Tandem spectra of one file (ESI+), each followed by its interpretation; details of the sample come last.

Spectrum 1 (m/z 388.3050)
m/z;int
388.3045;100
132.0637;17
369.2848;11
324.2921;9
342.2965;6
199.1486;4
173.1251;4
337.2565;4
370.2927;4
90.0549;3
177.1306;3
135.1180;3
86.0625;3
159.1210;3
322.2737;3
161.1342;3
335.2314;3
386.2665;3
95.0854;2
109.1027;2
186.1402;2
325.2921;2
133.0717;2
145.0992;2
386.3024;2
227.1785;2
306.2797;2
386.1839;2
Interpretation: Best ion formula, uncertain: C21H42NO5+. Eluted at 377 s.

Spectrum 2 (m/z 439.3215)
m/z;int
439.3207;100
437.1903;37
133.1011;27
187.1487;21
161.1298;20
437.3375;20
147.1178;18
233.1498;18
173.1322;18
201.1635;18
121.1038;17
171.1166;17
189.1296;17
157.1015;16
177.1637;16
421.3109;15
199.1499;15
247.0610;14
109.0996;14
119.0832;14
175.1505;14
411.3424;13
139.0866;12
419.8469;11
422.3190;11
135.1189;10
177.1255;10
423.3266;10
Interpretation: Best ion formula, uncertain: C29H43O3+. Eluted at 377 s.

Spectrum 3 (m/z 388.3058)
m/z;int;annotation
388.3044;100;C21H42NO5+ precursor
132.0659;30;C5H10NO3+
86.0605;12;C4H8NO+
369.2792;11;
370.2927;6;C21H40NO4+ (H2O lost)
324.2869;6;C20H38NO2+ (CH2O2 + H2O lost)
371.2949;5;
342.3018;5;C20H40NO3+ (CH2O2 lost)
121.1004;4;C9H13+
369.2195;3;
147.1202;3;
239.1890;3;
342.2826;3;
265.1920;3;
159.1155;3;C12H15+
386.3345;3;
161.1327;3;C12H17+
376.2134;2;
352.2815;2;
189.0652;2;
102.0572;2;
237.1686;2;C11H25O5+
238.1624;2;
373.2526;2;
276.2672;2;C19H34N+
322.2701;2;
183.1155;2;C14H15+
322.7463;2;
Interpretation: Best ion formula, uncertain: C21H42NO5+. (p = 0.81). Eluted at 378 s.

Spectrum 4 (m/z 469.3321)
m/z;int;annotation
469.3309;100;C30H45O4+ precursor
191.1792;23;C14H23+
173.1333;22;C13H17+
373.2361;18;C23H33O4+ (C7H12 lost)
121.1016;18;C9H13+
453.2968;18;C29H41O4+ (CH4 lost)
385.2405;16;
359.2210;16;C22H31O4+
187.1483;15;C14H19+
189.1648;13;C14H21+
217.1968;13;C16H25+
109.1007;12;C8H13+
203.1792;11;C15H23+
147.1156;11;C11H15+
219.1365;11;C14H19O2+
425.3047;10;C28H41O3+ (C2H4O lost)
133.1009;10;C10H13+
159.1194;10;
279.1562;10;
149.0957;9;C10H13O+
161.1308;9;
415.3204;9;C27H43O3+ (C3H2O lost)
185.1341;9;
233.1570;9;
291.1559;8;
467.2913;8;
145.0991;8;
160.1189;8;
Interpretation: Best ion formula, uncertain: C30H45O4+. (p = 0.86). Eluted at 380 s.

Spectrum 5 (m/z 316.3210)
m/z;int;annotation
316.3219;100;C19H42NO2+ precursor
106.0857;18;C4H12NO2+
300.2896;6;C18H38NO2+ (CH4 lost)
149.0604;4;
305.6697;4;
88.0761;2;C4H10NO+
97.1007;2;C7H13+
79.0573;2;
304.1792;2;
224.1290;2;
264.1332;2;
209.1556;2;
305.1636;2;
95.0845;2;C7H11+
145.0918;1;
294.1725;1;
249.1045;1;
149.1008;1;
213.1612;1;
282.2812;1;C18H36NO+ (CH6O lost)
264.2642;1;
314.2929;1;
227.1394;1;
266.1451;1;
283.2871;1;
293.1511;1;
242.1472;1;
255.1394;1;
Interpretation: Best ion formula, uncertain: C19H42NO2+. (p = 0.87). Eluted at 380 s.
Candidates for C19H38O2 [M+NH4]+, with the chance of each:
  FA 19:0, CCCCCCCCCCCCCCCCCCC(=O)O: 25%
  Methyl stearate, CCCCCCCCCCCCCCCCCC(=O)OC: 13%
  something else: 62%

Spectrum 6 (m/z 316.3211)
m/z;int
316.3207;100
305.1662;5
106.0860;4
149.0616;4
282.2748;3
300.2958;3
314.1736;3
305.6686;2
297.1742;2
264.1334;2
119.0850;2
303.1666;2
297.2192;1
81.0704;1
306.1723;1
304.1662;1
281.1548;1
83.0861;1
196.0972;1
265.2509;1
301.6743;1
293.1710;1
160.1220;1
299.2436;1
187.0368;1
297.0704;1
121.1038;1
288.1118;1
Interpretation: Composition C19H42NO2+; not identified further. This scan alone may not settle the call. Eluted at 381 s.

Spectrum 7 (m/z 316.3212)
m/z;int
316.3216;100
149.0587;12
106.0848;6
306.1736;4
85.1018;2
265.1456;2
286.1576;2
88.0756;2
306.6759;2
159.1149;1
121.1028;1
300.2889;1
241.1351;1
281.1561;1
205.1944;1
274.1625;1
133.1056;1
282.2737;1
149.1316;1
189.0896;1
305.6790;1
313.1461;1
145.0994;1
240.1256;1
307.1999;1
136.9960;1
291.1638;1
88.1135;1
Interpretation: Best ion formula, uncertain: C19H42NO2+. Eluted at 382 s.

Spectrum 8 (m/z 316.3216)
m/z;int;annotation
316.3207;100;C19H42NO2+ precursor
106.0863;10;C4H12NO2+
88.0766;3;C4H10NO+
149.0575;2;
298.3083;1;C19H40NO+ (H2O lost)
177.1647;1;
173.1304;1;
283.1560;1;
207.0042;1;
296.2957;1;
306.6837;1;
129.8864;1;
156.9545;1;
118.0163;1;
109.1051;1;
256.1502;1;
265.1450;1;
111.0445;1;
263.1734;1;
244.0120;1;
257.1707;1;
123.1122;1;
103.0148;1;
145.1243;1;
208.1175;1;
297.2286;1;
303.1264;1;
Interpretation: Best ion formula, uncertain: C19H42NO2+. (p = 0.87). Eluted at 389 s.
Candidates, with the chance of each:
  FA 19:0, CCCCCCCCCCCCCCCCCCC(=O)O as [M+NH4]+: 25%
  Methyl stearate, CCCCCCCCCCCCCCCCCC(=O)OC as [M+NH4]+: 12%
  2-[2-hydroxyethyl(pentadecyl)amino]ethanol, CCCCCCCCCCCCCCCN(CCO)CCO as [M+H]+: 4%
  something else: 59%

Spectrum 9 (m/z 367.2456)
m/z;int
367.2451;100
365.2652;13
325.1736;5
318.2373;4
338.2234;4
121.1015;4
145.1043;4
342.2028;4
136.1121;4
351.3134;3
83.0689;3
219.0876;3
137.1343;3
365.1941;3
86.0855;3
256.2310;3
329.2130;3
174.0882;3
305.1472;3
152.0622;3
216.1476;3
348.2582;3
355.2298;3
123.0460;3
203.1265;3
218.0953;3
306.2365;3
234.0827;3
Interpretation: Composition C19H36NaO5+; not identified further. Another ion of the same compound would help confirm this. Eluted at 392 s.

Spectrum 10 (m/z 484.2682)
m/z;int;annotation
299.2583;100;C18H35O3+
484.2657;48;C21H43NO9P+ precursor
466.2559;28;C21H41NO8P+ (H2O lost)
439.8451;28;
430.8372;27;
448.8490;26;
379.2225;24;C18H36O6P+
106.0491;23;C3H8NO3+
300.2594;22;
481.3273;20;
88.0390;19;C3H6NO2+
449.3485;14;
482.3302;12;
431.3366;12;
440.3416;10;
391.1222;9;
177.0198;8;
155.0075;8;
254.2011;7;
312.2557;7;C18H34NO3+
457.8568;7;
173.0195;7;C3H10O6P+
481.2735;6;
467.2602;6;
441.3329;5;
380.2282;5;
458.3536;5;
297.0795;4;
Interpretation: Likely the lipid LPS 15:0 (C21H42NO9P, [M+H]+). This scan alone may not settle the call. (p = 0.70). Eluted at 393 s.

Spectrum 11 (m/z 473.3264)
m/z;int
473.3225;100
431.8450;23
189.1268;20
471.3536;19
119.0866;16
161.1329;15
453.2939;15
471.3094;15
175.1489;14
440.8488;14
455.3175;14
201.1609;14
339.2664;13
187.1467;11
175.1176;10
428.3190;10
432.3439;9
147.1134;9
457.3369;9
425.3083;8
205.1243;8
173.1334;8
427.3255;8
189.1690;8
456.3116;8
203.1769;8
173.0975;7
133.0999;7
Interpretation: Best ion formula, uncertain: C29H45O5+. Eluted at 393 s.

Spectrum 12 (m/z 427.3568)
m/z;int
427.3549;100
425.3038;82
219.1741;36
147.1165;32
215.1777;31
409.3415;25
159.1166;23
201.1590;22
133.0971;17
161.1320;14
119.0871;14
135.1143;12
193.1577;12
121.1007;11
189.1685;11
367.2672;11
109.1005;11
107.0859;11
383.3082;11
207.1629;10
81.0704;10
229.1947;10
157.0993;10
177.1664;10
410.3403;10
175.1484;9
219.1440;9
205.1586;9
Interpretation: Composition C29H47O2+; not identified further. Eluted at 395 s.

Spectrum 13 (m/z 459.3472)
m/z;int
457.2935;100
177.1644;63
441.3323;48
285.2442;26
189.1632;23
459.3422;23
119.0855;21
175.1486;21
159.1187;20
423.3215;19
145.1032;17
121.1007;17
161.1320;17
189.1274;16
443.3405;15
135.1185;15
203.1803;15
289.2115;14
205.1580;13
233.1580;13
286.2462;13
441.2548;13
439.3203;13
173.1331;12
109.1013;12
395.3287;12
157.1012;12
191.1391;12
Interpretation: Composition C29H47O4+; not identified further. This scan alone may not settle the call. Eluted at 396 s.

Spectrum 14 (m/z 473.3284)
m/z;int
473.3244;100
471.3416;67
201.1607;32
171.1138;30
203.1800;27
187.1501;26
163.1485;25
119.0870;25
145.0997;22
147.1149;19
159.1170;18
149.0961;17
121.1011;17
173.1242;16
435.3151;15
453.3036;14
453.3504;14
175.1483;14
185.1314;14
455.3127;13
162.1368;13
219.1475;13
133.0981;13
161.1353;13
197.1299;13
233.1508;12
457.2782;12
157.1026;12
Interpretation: Composition C29H45O5+; not identified further. This scan alone may not settle the call. Eluted at 396 s.

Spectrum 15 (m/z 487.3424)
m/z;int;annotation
451.3205;100;C30H43O3+ (2 H2O lost)
452.3280;33;
469.3347;25;C30H45O4+ (H2O lost)
147.1173;20;C11H15+
221.1541;19;C14H21O2+
299.2555;13;C18H35O3+
485.3338;11;
433.3099;10;C30H41O2+ (3 H2O lost)
133.1005;9;C10H13+
470.3385;8;
485.2940;8;
106.0520;8;
173.1318;7;C13H17+
95.0867;7;C7H11+
145.1010;7;C11H13+
217.1606;7;
175.1470;6;C13H19+
231.1722;6;
189.1657;6;
467.3156;6;
379.2293;6;
233.1572;6;
213.1633;6;C16H21+
121.0976;6;
203.1377;6;
201.1612;5;
423.3279;5;C29H43O2+ (CH2O2 + H2O lost)
484.3391;5;
Interpretation: C30H47O5+; most likely C30H46O5 as [M+H]+. No structure assigned. (p = 0.79). Eluted at 397 s.

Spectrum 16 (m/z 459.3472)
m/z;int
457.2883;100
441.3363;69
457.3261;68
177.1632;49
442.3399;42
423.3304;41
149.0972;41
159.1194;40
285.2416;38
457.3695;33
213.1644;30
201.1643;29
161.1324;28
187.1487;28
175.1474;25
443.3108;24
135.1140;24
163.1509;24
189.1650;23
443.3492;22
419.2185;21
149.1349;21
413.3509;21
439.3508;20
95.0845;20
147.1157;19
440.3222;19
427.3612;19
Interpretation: Composition C29H47O4+; not identified further. Eluted at 397 s.

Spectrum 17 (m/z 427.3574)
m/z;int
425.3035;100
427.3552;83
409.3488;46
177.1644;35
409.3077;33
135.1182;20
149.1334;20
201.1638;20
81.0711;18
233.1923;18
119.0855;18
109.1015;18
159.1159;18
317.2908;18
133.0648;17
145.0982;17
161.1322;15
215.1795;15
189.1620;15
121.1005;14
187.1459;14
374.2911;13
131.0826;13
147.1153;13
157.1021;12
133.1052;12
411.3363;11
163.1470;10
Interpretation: Best ion formula, uncertain: C29H47O2+. Eluted at 398 s.

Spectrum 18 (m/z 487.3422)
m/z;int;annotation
451.3208;100;C30H43O3+ (2 H2O lost)
299.2585;89;C18H35O3+
300.2628;31;
484.2675;26;
469.3341;23;C30H45O4+ (H2O lost)
379.2255;21;
88.0400;18;
221.1531;17;C14H21O2+
485.3274;17;
155.0094;16;
466.2515;16;
452.3251;16;
487.3425;13;C30H47O5+ precursor
312.2503;13;
106.0479;10;
467.2636;10;
145.1018;10;C11H13+
173.0218;9;
433.3088;9;C30H41O2+ (3 H2O lost)
197.1308;9;C15H17+
485.2839;8;
453.3326;8;
175.1462;7;
484.3531;7;
173.1303;7;
229.1623;7;
313.2586;7;
199.1506;6;
Interpretation: C30H47O5+; most likely C30H46O5 as [M+H]+. No structure assigned. (p = 0.79). Eluted at 399 s.

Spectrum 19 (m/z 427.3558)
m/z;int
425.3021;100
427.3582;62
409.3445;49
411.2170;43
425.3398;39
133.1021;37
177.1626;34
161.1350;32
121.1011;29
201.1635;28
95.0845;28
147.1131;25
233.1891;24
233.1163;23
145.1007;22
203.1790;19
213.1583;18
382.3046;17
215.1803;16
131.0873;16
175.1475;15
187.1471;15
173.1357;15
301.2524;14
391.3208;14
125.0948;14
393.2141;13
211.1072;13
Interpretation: Best ion formula, uncertain: C29H47O2+. Eluted at 399 s.

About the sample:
Source: Mus musculus
MS platform: maXis
Treatment: control with PIC
Material: cecum
Project: CalTech murine model autism study
